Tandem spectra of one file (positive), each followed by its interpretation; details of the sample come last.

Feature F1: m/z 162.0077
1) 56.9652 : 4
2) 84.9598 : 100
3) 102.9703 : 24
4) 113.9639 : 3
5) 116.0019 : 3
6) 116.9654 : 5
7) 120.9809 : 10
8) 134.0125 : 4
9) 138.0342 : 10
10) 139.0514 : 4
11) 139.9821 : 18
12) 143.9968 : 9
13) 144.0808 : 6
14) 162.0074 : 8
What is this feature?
Reads as metal adduct ion. Observed at 12 s.

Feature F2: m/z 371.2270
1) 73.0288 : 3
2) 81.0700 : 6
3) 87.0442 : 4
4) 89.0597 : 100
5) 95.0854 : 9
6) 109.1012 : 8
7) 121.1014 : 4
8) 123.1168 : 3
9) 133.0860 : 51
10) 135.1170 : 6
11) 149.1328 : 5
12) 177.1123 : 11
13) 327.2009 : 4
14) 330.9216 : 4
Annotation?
[M+H]+ of C16H34O9, probably Octaethylene glycol, OCCOCCOCCOCCOCCOCCOCCOCCO. Class: Organooxygen compounds. Observed at 10 s.
Structure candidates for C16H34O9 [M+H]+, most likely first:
  Octaethylene glycol, OCCOCCOCCOCCOCCOCCOCCOCCO, p=0.89
  something else, p=0.11

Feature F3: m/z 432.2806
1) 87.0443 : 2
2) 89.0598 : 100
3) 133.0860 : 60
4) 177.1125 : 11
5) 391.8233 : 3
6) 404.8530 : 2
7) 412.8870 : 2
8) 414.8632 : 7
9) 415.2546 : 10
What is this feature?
[M+NH4]+ of C18H38O10, probably Nonaethylene glycol, OCCOCCOCCOCCOCCOCCOCCOCCOCCO. Class: Organooxygen compounds. Observed at 11 s.
Structure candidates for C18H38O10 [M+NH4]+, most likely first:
  Nonaethylene glycol, OCCOCCOCCOCCOCCOCCOCCOCCOCCO, p=0.86
  something else, p=0.14

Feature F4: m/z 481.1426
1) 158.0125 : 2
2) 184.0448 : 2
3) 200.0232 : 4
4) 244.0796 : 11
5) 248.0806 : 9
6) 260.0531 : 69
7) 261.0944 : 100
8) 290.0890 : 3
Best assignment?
Candidate ion formulas, none certain: C14H30N2O14P+ 0.21; C25H25N2O6S+ 0.09. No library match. Observed at 19 s.

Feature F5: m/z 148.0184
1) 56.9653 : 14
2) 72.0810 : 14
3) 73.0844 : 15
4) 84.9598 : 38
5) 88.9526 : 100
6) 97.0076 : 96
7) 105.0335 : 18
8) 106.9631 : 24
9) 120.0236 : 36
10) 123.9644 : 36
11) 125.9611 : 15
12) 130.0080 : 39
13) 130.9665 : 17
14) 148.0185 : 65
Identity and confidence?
Mass differences fit H2O to 130.0080, CO to 120.0236. No formula scored well. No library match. Observed at 10 s.

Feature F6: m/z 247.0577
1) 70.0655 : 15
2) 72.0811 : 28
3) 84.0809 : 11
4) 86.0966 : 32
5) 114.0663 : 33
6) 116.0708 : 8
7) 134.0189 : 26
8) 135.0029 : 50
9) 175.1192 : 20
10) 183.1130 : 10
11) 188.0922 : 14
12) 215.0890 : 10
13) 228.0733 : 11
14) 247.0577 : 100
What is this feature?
Small ions: 116.0708 C5H10NO2+, 86.0966 C5H12N+, 84.0809 C5H10N+, 72.0811 C4H10N+, 70.0655 C4H8N+. No formula scored well. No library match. Observed at 17 s.

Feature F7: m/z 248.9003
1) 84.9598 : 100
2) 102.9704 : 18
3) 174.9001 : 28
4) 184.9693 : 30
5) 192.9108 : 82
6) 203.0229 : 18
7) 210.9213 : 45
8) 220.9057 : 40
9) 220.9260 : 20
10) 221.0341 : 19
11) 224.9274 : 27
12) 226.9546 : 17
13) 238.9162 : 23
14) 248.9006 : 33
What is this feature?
Reads as inorganic or metal-containing ion. Observed at 13 s.

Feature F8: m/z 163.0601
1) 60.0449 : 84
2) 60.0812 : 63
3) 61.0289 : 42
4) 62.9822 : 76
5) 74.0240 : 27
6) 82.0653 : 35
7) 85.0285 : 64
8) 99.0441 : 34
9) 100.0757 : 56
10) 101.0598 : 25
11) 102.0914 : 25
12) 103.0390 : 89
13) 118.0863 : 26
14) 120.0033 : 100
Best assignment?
Mass differences fit C2H4O2 to 103.0390, CH2O2 + H2O to 99.0441. Fragment formulas: 103.0390 C4H7O3+, 101.0598 C5H9O2+, 99.0441 C5H7O2+, 85.0285 C4H5O2+, 61.0289 C2H5O2+. Composition C6H11O5+; not identified further. Observed at 15 s.

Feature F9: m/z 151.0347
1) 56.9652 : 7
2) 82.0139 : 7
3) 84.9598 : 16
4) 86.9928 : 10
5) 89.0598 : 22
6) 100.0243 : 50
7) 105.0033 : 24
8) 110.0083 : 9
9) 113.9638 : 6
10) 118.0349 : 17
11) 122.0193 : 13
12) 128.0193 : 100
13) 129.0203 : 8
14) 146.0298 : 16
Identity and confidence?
Probably not a sample metabolite as such: magnesium adduct ion, MgC5H7N2O2+. Observed at 11 s.

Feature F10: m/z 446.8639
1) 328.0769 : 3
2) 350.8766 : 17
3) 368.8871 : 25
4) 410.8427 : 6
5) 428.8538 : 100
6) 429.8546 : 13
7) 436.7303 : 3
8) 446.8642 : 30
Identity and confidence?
Reads as inorganic or metal-containing ion. Observed at 13 s.

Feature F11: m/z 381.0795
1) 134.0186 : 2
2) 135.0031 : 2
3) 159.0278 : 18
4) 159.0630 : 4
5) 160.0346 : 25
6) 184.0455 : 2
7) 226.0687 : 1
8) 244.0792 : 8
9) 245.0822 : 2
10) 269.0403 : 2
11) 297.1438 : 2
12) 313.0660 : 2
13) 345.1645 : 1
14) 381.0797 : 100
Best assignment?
Ion formula probably C15H18NaO10+. Another ion of the same compound would help confirm this. Observed at 17 s.

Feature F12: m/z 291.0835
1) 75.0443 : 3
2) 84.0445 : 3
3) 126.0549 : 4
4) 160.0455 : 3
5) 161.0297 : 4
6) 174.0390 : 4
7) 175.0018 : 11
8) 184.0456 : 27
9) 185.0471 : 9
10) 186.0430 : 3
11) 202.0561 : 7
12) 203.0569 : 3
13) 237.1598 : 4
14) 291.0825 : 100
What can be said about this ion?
Small ions: 84.0445 C4H6NO+, 75.0443 C3H7O2+. No formula scored well. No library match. Observed at 18 s.

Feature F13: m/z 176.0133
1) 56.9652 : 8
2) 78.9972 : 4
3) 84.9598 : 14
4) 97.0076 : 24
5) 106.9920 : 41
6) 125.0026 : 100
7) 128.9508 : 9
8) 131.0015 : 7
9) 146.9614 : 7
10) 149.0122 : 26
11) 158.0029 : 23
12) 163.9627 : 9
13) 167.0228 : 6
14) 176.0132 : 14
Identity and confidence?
Probably not a sample metabolite as such: calcium adduct ion, CaC6H6N3O+. Observed at 12 s.

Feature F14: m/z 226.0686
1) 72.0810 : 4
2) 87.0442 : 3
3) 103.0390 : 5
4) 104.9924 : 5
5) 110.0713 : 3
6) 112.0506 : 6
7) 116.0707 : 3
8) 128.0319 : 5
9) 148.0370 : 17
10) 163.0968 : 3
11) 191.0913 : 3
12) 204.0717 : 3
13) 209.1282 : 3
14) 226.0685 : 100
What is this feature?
Fragment formulas: 148.0370 C6H7NNaO2+, 128.0319 C3H7NNaO3+, 103.0390 C4H7O3+. Ion formula probably C8H13NNaO5+. Observed at 18 s.

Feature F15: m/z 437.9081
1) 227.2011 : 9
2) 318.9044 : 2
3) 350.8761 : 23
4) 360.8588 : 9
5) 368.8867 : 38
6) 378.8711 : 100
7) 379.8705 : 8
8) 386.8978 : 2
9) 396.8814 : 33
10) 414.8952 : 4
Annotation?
Reads as inorganic or metal-containing ion. Observed at 9 s.

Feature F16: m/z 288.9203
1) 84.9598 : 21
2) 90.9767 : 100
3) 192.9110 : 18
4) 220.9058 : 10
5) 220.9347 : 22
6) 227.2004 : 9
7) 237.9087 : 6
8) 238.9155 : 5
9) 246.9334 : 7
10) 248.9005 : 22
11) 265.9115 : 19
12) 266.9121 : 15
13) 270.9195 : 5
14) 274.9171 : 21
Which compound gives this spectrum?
Reads as inorganic or metal-containing ion. Observed at 11 s.

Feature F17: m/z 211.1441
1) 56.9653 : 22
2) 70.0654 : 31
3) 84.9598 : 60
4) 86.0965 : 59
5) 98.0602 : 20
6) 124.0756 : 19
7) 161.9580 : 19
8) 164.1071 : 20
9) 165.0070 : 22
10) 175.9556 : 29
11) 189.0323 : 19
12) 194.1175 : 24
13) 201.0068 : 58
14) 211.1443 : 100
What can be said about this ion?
Mass differences fit NH3 to 194.1175. Assigned ions: 86.0965 C5H12N+, 70.0654 C4H8N+. Composition C11H19N2O2+; not identified further. Observed at 12 s.

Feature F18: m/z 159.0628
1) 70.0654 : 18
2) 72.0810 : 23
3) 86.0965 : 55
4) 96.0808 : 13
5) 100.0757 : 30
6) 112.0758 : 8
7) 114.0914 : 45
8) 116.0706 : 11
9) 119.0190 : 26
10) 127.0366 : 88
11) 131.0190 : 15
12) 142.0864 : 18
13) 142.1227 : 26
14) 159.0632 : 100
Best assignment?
Mass differences fit CH4O to 127.0366. No formula scored well. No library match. Observed at 18 s.

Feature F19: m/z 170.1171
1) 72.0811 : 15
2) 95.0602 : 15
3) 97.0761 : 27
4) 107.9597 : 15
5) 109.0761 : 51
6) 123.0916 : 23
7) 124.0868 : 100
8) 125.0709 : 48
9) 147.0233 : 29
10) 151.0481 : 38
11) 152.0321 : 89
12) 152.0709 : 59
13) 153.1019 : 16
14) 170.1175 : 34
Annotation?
Ion formula probably C9H16NO2+. Observed at 15 s.

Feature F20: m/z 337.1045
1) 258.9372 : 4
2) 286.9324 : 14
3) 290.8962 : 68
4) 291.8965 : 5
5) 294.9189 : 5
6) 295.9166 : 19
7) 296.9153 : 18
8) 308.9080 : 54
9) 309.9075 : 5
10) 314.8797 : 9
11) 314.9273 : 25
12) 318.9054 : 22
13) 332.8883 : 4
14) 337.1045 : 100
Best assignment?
Composition C18H18NaO5+; not identified further. Another ion of the same compound would help confirm this. Some main peaks are unassigned, so the spectrum may be mixed. Observed at 11 s.

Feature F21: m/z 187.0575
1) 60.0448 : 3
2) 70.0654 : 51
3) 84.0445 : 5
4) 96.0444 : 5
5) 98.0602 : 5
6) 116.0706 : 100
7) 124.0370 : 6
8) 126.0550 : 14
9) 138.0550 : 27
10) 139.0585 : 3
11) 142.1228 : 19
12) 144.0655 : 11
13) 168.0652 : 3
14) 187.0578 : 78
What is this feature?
Small ions: 84.0445 C4H6NO+. No formula scored well. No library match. Observed at 16 s.

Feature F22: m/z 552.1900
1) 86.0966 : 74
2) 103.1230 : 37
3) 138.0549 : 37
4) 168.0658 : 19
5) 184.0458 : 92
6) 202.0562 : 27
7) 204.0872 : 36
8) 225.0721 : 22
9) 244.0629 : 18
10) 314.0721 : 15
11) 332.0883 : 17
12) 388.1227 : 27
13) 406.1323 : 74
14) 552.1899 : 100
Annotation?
Mass differences fit C6H10O4 to 406.1323. [M+Na]+ of C20H35NO15; a weak lead is Glycan Le-X Trisaccharide, CC(=O)NC1C(O)OC(CO)C(OC2OC(CO)C(O)C(O)C2O)C1OC1OC(C)C(O)C(O)C1O or something close to it. Class: Organooxygen compounds. Observed at 20 s.
Structure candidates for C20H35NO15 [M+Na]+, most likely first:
  globo-H, CC(=O)NC1C(O)OC(CO)C(O)C1OC1OC(CO)C(O)C(O)C1OC1OC(C)C(O)C(O)C1O, p=0.10
  CC(=O)NC1C(O)OC(CO)C(O)C1OC1OC(CO)C(O)C(OC2OC(C)C(O)C(O)C2O)C1O, p=0.07
  Glycan Le-X Trisaccharide, CC(=O)NC1C(O)OC(CO)C(OC2OC(CO)C(O)C(O)C2O)C1OC1OC(C)C(O)C(O)C1O, p=0.07
  CC(=O)NC1C(O)OC(CO)C(OC2OC(CO)C(O)C(OC3OC(C)C(O)C(O)C3O)C2O)C1O, p=0.06
  CC(=O)NC1C(O)OC(CO)C(O)C1OC1OC(CO)C(OC2OC(C)C(O)C(O)C2O)C(O)C1O, p=0.04
  something else, p=0.66

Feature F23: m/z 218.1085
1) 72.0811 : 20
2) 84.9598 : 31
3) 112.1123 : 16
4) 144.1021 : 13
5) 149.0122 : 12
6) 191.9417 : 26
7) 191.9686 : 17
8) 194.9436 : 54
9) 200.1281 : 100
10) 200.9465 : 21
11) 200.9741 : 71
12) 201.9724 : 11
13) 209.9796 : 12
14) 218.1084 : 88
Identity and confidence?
No formula scored well. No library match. Observed at 13 s.

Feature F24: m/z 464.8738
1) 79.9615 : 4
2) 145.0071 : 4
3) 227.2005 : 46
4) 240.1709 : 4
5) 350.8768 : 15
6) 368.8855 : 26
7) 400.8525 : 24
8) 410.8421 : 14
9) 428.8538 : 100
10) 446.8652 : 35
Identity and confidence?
Reads as inorganic or metal-containing ion. Observed at 13 s.

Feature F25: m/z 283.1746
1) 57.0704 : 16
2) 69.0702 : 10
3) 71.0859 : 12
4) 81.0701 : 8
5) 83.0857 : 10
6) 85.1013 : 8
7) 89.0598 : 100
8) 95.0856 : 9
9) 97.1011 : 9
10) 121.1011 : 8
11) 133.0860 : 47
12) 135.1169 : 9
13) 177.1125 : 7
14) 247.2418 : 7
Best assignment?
Peaks explained: 89.0598 C4H9O2+, 57.0704 C4H9+. [M+H]+ of C12H26O7, probably Hexaethylene glycol, OCCOCCOCCOCCOCCOCCO. Observed at 10 s.
Structure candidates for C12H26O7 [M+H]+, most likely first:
  Hexaethylene glycol, OCCOCCOCCOCCOCCOCCO, p=0.79
  something else, p=0.21

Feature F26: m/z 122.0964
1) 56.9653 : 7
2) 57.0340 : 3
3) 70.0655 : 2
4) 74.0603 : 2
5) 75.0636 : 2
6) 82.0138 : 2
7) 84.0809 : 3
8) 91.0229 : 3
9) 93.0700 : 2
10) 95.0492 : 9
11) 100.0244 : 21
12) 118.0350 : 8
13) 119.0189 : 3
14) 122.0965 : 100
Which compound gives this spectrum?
Ion C8H12N+, likely [M+H]+ of C8H11N; structure open. Observed at 19 s.

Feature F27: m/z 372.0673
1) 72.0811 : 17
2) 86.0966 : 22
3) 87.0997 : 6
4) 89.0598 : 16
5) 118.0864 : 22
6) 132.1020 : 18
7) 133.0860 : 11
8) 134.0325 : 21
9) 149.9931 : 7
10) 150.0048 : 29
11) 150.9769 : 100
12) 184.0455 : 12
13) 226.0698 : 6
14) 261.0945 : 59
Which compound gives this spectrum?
Small ions: 118.0864 C5H12NO2+, 89.0598 C4H9O2+, 86.0966 C5H12N+, 72.0811 C4H10N+. No formula scored well. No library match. Observed at 19 s.

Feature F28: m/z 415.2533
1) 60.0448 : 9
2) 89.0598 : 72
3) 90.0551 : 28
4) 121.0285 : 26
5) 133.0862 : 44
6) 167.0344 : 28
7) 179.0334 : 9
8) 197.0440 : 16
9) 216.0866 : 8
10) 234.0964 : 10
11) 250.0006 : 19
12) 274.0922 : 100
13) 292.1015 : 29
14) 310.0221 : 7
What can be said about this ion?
Ion formula probably C18H39O10+. Observed at 15 s.

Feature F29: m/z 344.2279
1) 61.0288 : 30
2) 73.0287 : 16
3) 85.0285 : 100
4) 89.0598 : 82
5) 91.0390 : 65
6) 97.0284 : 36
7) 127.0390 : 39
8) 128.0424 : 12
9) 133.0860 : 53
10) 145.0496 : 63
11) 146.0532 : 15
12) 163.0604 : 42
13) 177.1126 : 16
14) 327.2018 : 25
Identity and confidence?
Mass differences fit NH3 to 327.2018. heptaethylene glycol, OCCOCCOCCOCCOCCOCCOCCO; C14H30O8, [M+NH4]+. No standard was run. This scan alone may not settle the call. Observed at 14 s.
Structure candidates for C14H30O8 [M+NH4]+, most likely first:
  heptaethylene glycol, OCCOCCOCCOCCOCCOCCOCCO, p=0.93
  something else, p=0.07

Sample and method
Source: Homo sapiens
Mass spectrometer: Q Exactive
Study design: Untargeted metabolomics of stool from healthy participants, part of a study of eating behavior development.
Extract: ethanol-water (9:1)
Material: stool
Clinical group: healthy
Method: C18 RP-UHPLC, Q Exactive, positive mode
Project: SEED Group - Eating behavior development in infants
Tags: Metabolomics
MassIVE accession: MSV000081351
